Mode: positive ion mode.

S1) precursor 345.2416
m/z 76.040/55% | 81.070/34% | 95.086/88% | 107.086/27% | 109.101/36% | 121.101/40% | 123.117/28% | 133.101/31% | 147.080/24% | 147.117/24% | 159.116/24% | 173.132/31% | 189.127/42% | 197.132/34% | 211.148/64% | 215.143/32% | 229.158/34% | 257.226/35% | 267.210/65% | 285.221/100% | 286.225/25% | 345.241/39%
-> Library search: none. No confident formula. Small ions: 173.132 C13H17+, 159.116 C12H15+, 147.117 C11H15+, 133.101 C10H13+, 123.117 C9H15+, 121.101 C9H13+, 109.101 C8H13+, 107.086 C8H11+, 95.086 C7H11+. Retention 3205 s.

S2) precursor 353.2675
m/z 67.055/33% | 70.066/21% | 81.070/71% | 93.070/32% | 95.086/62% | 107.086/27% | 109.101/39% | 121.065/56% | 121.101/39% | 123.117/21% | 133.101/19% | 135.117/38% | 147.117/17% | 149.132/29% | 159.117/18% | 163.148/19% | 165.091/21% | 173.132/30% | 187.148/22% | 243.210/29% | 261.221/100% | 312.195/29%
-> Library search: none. No confident formula. Small ions: 165.091 C10H13O2+, 163.148 C12H19+, 149.132 C11H17+, 147.117 C11H15+, 135.117 C10H15+, 133.101 C10H13+, 123.117 C9H15+, 121.101 C9H13+, 121.065 C8H9O+, 109.101 C8H13+, 107.086 C8H11+, 95.086 C7H11+, 93.070 C7H9+. Retention 3205 s.

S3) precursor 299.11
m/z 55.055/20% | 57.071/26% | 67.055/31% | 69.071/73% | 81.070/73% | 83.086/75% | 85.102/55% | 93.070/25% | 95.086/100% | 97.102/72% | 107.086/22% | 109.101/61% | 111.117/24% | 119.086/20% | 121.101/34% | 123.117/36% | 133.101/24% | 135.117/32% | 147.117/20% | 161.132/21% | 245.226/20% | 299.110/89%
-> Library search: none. No confident formula. Small ions: 161.132 C12H17+, 147.117 C11H15+, 135.117 C10H15+, 133.101 C10H13+, 121.101 C9H13+, 119.086 C9H11+, 111.117 C8H15+, 109.101 C8H13+, 107.086 C8H11+, 97.102 C7H13+. Retention 3207 s.

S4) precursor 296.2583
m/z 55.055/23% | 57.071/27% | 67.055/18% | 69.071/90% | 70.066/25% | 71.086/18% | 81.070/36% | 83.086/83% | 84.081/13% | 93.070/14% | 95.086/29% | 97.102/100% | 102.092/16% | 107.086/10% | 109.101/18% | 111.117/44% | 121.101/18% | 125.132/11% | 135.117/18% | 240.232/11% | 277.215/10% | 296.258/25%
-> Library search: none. No confident formula. Small ions: 135.117 C10H15+, 125.132 C9H17+, 121.101 C9H13+, 111.117 C8H15+, 109.101 C8H13+, 107.086 C8H11+, 102.092 C5H12NO+, 97.102 C7H13+. Retention 3208 s.

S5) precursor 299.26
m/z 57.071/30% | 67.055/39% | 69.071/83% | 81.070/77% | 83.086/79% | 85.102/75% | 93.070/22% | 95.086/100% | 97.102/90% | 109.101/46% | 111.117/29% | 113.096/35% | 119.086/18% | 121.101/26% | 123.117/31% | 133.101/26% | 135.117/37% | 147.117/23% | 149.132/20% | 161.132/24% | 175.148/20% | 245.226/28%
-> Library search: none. No confident formula. Small ions: 123.117 C9H15+, 113.096 C7H13O+, 111.117 C8H15+, 109.101 C8H13+, 97.102 C7H13+. Retention 3210 s.

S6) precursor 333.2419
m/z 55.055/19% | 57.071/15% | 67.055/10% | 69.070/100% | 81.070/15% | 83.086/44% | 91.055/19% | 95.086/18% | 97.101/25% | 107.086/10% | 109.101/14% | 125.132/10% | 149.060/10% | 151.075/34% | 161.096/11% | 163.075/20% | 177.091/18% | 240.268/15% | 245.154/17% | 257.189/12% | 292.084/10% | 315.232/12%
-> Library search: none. No confident formula. Small ions: 151.075 C9H11O2+, 125.132 C9H17+, 109.101 C8H13+, 107.086 C8H11+, 97.101 C7H13+, 95.086 C7H11+, 91.055 C7H7+. Retention 3211 s.

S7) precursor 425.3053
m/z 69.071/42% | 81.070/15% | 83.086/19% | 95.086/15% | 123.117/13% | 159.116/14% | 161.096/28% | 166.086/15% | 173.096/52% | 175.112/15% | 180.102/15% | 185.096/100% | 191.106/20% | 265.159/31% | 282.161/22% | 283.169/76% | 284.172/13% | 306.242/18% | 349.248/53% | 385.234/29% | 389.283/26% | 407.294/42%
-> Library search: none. No confident formula. Small ions: 166.086 C9H12NO2+, 159.116 C12H15+, 123.117 C9H15+. Retention 3214 s.

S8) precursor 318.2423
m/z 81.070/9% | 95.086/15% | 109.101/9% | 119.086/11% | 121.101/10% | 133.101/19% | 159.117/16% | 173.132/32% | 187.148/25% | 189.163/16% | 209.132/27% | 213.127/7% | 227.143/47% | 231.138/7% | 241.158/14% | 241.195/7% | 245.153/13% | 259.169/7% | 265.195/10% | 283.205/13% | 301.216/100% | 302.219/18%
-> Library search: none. No confident formula. Small ions: 173.132 C13H17+, 159.117 C12H15+, 133.101 C10H13+, 121.101 C9H13+, 119.086 C9H11+, 109.101 C8H13+, 95.086 C7H11+. Retention 3215 s.

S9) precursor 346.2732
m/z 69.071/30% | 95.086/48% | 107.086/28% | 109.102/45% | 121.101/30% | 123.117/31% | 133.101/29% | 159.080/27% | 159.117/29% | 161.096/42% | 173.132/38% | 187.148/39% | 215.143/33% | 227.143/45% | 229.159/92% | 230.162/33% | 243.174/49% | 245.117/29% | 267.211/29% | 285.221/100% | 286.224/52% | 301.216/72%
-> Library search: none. No confident formula. Small ions: 173.132 C13H17+, 159.117 C12H15+, 133.101 C10H13+, 123.117 C9H15+, 121.101 C9H13+, 109.102 C8H13+, 107.086 C8H11+. Retention 3216 s.

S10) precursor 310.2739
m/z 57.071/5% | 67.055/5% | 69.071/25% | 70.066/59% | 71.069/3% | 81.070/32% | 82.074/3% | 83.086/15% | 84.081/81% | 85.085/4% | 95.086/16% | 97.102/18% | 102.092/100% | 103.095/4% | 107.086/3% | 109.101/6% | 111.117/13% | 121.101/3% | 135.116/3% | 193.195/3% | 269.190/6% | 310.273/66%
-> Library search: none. No confident formula. Small ions: 111.117 C8H15+, 109.101 C8H13+, 102.092 C5H12NO+, 97.102 C7H13+, 95.086 C7H11+. Retention 3218 s.

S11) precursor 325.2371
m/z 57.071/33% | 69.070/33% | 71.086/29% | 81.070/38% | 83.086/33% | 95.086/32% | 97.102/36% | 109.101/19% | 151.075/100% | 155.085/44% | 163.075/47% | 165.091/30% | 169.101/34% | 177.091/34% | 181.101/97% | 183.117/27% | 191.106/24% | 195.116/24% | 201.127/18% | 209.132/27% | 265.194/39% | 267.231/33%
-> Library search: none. No confident formula. Small ions: 109.101 C8H13+, 97.102 C7H13+, 95.086 C7H11+. Retention 3220 s.

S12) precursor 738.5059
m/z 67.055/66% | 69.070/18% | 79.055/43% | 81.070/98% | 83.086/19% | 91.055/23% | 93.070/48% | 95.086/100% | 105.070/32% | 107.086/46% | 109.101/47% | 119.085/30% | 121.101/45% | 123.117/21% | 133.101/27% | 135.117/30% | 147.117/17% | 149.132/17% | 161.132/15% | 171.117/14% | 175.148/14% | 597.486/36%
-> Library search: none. No confident formula. Small ions: 171.117 C13H15+, 161.132 C12H17+, 149.132 C11H17+, 147.117 C11H15+, 135.117 C10H15+, 133.101 C10H13+, 123.117 C9H15+, 121.101 C9H13+, 119.085 C9H11+, 109.101 C8H13+, 107.086 C8H11+, 105.070 C8H9+, 95.086 C7H11+, 93.070 C7H9+, 91.055 C7H7+. Retention 3223 s.

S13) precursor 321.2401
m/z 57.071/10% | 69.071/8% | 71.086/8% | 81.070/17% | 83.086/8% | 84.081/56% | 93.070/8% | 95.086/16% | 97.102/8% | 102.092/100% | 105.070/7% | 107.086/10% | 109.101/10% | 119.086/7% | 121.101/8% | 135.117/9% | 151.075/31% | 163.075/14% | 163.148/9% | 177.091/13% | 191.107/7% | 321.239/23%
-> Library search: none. No confident formula. Small ions: 163.148 C12H19+, 121.101 C9H13+, 119.086 C9H11+, 109.101 C8H13+, 107.086 C8H11+, 105.070 C8H9+, 102.092 C5H12NO+. Retention 3224 s.

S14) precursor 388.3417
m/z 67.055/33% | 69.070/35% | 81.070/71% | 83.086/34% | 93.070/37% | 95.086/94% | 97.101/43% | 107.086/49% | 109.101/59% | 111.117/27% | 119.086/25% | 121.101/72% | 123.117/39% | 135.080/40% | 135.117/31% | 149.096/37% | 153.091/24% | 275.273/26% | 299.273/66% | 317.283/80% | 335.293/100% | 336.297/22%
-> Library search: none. No confident formula. Small ions: 153.091 C9H13O2+, 149.096 C10H13O+, 135.117 C10H15+, 135.080 C9H11O+, 123.117 C9H15+, 121.101 C9H13+, 119.086 C9H11+, 111.117 C8H15+, 109.101 C8H13+, 107.086 C8H11+, 97.101 C7H13+, 95.086 C7H11+, 93.070 C7H9+. Retention 3225 s.

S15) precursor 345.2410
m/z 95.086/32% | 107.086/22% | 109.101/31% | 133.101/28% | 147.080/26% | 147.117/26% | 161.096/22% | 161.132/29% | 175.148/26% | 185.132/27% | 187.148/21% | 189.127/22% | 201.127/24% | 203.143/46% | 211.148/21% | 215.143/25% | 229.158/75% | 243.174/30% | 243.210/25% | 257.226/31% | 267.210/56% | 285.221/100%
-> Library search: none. No confident formula. Small ions: 161.132 C12H17+, 147.117 C11H15+, 133.101 C10H13+, 109.101 C8H13+, 107.086 C8H11+, 95.086 C7H11+. Retention 3225 s.

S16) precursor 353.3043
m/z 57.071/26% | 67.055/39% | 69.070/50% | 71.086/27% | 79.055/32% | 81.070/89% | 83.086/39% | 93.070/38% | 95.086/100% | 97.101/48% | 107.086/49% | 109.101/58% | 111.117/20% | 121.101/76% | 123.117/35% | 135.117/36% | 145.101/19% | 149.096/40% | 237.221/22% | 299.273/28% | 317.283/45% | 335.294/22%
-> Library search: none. No confident formula. Small ions: 149.096 C10H13O+, 145.101 C11H13+, 135.117 C10H15+, 123.117 C9H15+, 121.101 C9H13+, 111.117 C8H15+, 109.101 C8H13+, 107.086 C8H11+, 97.101 C7H13+, 95.086 C7H11+. Retention 3226 s.

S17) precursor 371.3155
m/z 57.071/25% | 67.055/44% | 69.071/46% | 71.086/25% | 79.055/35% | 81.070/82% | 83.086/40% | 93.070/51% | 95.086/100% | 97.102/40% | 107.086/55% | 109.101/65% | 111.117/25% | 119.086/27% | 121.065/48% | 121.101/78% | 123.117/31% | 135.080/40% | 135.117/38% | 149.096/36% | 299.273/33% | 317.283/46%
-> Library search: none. No confident formula. Small ions: 149.096 C10H13O+, 135.117 C10H15+, 135.080 C9H11O+, 123.117 C9H15+, 121.101 C9H13+, 121.065 C8H9O+, 119.086 C9H11+, 111.117 C8H15+, 109.101 C8H13+, 107.086 C8H11+. Retention 3226 s.

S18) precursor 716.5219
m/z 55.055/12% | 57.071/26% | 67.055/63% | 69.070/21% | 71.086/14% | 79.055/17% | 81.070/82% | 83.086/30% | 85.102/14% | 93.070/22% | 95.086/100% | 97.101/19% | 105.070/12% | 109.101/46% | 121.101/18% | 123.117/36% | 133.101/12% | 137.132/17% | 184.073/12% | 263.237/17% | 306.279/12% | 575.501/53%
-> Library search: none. No confident formula. Small ions: 137.132 C10H17+, 133.101 C10H13+, 123.117 C9H15+, 121.101 C9H13+, 109.101 C8H13+, 105.070 C8H9+, 97.101 C7H13+, 95.086 C7H11+. Retention 3226 s.

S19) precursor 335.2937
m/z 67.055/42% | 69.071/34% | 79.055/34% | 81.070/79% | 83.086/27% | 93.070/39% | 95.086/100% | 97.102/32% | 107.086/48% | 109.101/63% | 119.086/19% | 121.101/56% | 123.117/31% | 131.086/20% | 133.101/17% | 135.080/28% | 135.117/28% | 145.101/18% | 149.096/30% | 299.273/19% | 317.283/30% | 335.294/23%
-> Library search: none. No confident formula. Small ions: 149.096 C10H13O+, 135.117 C10H15+, 135.080 C9H11O+, 133.101 C10H13+, 131.086 C10H11+, 123.117 C9H15+, 121.101 C9H13+, 119.086 C9H11+, 109.101 C8H13+, 107.086 C8H11+. Retention 3227 s.

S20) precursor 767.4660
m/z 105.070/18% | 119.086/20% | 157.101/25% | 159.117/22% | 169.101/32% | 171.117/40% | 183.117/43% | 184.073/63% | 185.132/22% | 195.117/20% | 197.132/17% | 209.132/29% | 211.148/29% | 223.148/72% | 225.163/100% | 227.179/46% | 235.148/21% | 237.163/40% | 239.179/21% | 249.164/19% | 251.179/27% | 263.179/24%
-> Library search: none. No confident formula. Small ions: 171.117 C13H15+, 169.101 C13H13+, 159.117 C12H15+, 157.101 C12H13+, 119.086 C9H11+, 105.070 C8H9+. Retention 3228 s.

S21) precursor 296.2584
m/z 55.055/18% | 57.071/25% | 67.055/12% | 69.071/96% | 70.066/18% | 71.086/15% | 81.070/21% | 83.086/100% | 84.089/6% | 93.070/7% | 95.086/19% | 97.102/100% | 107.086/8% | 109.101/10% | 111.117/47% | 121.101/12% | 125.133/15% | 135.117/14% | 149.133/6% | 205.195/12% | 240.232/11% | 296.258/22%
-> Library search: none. No confident formula. Small ions: 149.133 C11H17+, 135.117 C10H15+, 125.133 C9H17+, 121.101 C9H13+, 111.117 C8H15+, 109.101 C8H13+, 107.086 C8H11+, 97.102 C7H13+, 93.070 C7H9+. Retention 3229 s.

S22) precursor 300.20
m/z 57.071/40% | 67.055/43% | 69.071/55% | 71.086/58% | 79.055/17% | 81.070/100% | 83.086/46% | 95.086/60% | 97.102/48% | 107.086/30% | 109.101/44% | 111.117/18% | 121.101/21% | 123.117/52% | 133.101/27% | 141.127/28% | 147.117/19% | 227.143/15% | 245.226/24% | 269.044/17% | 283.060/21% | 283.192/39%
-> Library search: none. No confident formula. Small ions: 141.127 C9H17O+, 123.117 C9H15+, 121.101 C9H13+, 111.117 C8H15+, 109.101 C8H13+, 107.086 C8H11+, 97.102 C7H13+, 95.086 C7H11+. Retention 3229 s.

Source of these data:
Organism or sample type: Aspergillus wentii
Mass spectrometer: Q Exactive
Study design: Fungal artificial chromosome mass spectrometry (FAC-MS) study in which Aspergillus species extracts are used to detect metabolites from heterologously expressed biosynthetic gene clusters. Runs cover A. aculeatus, A. terreus and A. wentii, four each.
Study: FAC-MS A terreus
Accession: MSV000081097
